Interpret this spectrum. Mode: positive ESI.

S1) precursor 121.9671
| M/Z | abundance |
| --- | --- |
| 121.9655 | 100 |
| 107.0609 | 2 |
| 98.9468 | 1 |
Likely inorganic or metal-containing ion. A better scan would help confirm this. (p = 0.70). RT 10.0 min.

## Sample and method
Source: Homo sapiens
Instrument: maXis impact HD
Material: stool (fecal swab)
Extract: 90% ethanol-water
Method: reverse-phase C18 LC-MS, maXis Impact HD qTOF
Title: American Gut Phase 1 - Metabolomics
